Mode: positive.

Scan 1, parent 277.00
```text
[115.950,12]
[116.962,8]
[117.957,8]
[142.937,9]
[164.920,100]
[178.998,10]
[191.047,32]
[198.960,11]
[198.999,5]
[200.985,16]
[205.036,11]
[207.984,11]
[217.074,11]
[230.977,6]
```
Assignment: Reads as inorganic or metal-containing ion. A better scan would help confirm this. (p = 0.78). It comes off at 1.5 min.

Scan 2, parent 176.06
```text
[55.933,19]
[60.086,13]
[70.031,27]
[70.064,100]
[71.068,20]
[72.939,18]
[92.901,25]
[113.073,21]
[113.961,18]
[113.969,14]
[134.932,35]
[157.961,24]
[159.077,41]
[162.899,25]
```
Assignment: Reads as inorganic or metal-containing ion. A better scan would help confirm this. (p = 0.78). It comes off at 1.5 min.

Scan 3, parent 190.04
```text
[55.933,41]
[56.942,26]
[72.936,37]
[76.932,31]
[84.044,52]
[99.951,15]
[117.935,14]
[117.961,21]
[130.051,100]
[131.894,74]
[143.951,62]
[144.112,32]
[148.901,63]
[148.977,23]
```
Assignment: Reads as inorganic or metal-containing ion. A better scan would help confirm this. (p = 0.78). It comes off at 1.5 min.

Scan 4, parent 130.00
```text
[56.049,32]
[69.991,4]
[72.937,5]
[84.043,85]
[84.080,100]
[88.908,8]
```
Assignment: Reads as inorganic or metal-containing ion. A better scan would help confirm this. (p = 0.78). It comes off at 1.5 min.

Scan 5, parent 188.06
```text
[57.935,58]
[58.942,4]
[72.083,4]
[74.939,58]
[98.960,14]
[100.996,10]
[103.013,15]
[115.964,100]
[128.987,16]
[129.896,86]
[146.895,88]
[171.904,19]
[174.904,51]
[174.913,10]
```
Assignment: Reads as inorganic or metal-containing ion. (p = 0.80). It comes off at 1.5 min.

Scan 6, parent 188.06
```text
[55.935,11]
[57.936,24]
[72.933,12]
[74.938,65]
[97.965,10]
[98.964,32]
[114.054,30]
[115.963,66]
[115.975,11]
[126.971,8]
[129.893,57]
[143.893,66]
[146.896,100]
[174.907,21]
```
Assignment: Reads as inorganic or metal-containing ion. (p = 0.80). It comes off at 1.5 min.

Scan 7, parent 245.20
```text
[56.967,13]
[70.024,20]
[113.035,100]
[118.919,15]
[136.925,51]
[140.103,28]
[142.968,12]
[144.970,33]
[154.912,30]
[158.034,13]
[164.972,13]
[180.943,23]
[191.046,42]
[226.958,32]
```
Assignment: Reads as inorganic or metal-containing ion. A better scan would help confirm this. (p = 0.78). It comes off at 1.5 min.

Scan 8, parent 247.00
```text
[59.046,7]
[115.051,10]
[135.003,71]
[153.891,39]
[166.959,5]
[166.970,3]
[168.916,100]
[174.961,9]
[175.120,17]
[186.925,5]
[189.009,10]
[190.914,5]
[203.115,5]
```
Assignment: Reads as inorganic or metal-containing ion. A better scan would help confirm this. (p = 0.78). It comes off at 1.5 min.

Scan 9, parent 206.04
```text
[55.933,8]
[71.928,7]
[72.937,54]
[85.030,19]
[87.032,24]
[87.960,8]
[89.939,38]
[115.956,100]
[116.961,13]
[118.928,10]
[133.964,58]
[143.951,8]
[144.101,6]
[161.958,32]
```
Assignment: Reads as inorganic or metal-containing ion. (p = 0.80) The spectrum may be mixed. It comes off at 1.5 min.

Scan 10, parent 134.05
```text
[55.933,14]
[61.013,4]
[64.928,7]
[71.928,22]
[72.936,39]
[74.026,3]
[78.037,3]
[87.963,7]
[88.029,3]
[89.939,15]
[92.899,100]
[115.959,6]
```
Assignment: Reads as inorganic or metal-containing ion. (p = 0.80). It comes off at 1.5 min.

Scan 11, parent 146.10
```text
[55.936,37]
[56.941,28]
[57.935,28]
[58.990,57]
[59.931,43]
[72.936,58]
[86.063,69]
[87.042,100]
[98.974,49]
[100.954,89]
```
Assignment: Reads as inorganic or metal-containing ion. A better scan would help confirm this. (p = 0.78). It comes off at 1.5 min.

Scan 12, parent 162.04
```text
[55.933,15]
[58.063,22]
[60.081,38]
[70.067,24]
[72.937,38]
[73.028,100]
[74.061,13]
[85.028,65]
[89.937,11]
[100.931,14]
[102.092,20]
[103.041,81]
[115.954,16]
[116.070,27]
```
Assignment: Not annotated. It comes off at 1.5 min.

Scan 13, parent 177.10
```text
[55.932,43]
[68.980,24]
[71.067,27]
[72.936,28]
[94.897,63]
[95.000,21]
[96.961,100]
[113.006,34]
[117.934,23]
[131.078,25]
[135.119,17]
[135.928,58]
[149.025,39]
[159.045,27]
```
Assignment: Reads as inorganic or metal-containing ion. A better scan would help confirm this. (p = 0.78). It comes off at 1.5 min.

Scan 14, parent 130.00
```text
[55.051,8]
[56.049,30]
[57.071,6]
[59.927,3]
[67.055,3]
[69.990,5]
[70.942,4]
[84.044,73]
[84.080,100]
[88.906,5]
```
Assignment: Reads as inorganic or metal-containing ion. A better scan would help confirm this. (p = 0.78). It comes off at 1.5 min.

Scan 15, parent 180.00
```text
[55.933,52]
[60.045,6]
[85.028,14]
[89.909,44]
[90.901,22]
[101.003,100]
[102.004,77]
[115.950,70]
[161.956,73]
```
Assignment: Reads as inorganic or metal-containing ion. A better scan would help confirm this. (p = 0.78). It comes off at 1.5 min.

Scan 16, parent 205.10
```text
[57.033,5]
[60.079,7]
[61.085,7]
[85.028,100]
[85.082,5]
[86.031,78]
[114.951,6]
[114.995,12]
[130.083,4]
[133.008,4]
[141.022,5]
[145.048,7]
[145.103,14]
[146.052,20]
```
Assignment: Reads as inorganic or metal-containing ion. A better scan would help confirm this. (p = 0.78). It comes off at 1.5 min.

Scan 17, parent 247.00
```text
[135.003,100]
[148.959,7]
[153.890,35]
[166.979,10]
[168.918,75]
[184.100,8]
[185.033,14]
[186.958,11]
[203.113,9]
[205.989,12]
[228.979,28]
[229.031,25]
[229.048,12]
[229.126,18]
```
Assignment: Reads as inorganic or metal-containing ion. A better scan would help confirm this. (p = 0.78). It comes off at 1.5 min.

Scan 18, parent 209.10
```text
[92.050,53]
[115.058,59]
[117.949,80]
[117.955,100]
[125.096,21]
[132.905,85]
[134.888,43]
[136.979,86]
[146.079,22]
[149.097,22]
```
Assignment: Reads as inorganic or metal-containing ion. A better scan would help confirm this. (p = 0.78). It comes off at 1.5 min.

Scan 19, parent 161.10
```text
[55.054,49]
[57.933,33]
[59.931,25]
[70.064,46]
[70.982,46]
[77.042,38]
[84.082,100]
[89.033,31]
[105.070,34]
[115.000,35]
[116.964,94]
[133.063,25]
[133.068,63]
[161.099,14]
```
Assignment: Reads as inorganic or metal-containing ion. A better scan would help confirm this. (p = 0.78). It comes off at 1.5 min.

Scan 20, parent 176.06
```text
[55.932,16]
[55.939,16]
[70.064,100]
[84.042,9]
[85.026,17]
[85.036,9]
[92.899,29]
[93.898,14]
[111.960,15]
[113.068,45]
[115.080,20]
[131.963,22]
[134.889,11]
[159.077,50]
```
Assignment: Reads as inorganic or metal-containing ion. A better scan would help confirm this. (p = 0.78). It comes off at 1.5 min.

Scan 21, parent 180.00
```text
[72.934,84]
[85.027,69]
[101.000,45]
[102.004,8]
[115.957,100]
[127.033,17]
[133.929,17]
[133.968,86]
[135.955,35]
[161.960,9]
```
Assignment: Reads as inorganic or metal-containing ion. (p = 0.80). It comes off at 1.5 min.

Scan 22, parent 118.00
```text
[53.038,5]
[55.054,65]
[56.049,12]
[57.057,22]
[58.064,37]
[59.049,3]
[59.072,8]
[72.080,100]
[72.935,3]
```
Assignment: Reads as inorganic or metal-containing ion. A better scan would help confirm this. (p = 0.78). It comes off at 1.5 min.

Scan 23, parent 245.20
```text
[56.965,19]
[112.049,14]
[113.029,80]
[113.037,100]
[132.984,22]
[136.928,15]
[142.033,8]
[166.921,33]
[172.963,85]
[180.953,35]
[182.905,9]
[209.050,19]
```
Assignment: Reads as inorganic or metal-containing ion. A better scan would help confirm this. (p = 0.78). It comes off at 1.5 min.

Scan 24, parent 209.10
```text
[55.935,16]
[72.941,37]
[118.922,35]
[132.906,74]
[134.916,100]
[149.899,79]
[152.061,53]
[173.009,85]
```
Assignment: Reads as inorganic or metal-containing ion. A better scan would help confirm this. (p = 0.78). It comes off at 1.5 min.

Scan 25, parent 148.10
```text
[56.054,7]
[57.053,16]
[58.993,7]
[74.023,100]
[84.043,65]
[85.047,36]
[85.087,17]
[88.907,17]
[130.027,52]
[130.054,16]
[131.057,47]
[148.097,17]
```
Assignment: Reads as inorganic or metal-containing ion. A better scan would help confirm this. (p = 0.78). It comes off at 1.5 min.

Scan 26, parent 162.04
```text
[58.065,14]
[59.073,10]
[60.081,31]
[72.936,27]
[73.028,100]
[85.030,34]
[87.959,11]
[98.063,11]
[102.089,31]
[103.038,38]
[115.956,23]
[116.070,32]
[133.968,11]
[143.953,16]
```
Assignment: Unknown. The spectrum may be mixed. It comes off at 1.5 min.

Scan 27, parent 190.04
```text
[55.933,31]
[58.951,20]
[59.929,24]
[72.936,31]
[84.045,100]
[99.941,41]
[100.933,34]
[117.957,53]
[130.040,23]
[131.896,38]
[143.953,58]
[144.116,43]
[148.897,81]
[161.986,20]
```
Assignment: Reads as inorganic or metal-containing ion. A better scan would help confirm this. (p = 0.78). It comes off at 1.5 min.

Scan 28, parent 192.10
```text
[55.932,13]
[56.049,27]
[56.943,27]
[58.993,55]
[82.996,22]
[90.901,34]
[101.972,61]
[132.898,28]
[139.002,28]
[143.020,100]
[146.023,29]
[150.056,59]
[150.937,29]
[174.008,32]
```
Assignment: Reads as inorganic or metal-containing ion. A better scan would help confirm this. (p = 0.78). It comes off at 1.5 min.

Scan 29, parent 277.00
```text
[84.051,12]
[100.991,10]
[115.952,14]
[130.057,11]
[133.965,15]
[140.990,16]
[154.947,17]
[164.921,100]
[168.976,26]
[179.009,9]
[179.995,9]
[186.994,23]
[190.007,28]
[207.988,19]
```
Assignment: Reads as inorganic or metal-containing ion. A better scan would help confirm this. (p = 0.78). It comes off at 1.5 min.

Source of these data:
Organism: Mus musculus
Instrument: ABI Sciex 5600 TripleTOF
Treatment: PCB126
Material: serum
Genotype: wild type
Sample: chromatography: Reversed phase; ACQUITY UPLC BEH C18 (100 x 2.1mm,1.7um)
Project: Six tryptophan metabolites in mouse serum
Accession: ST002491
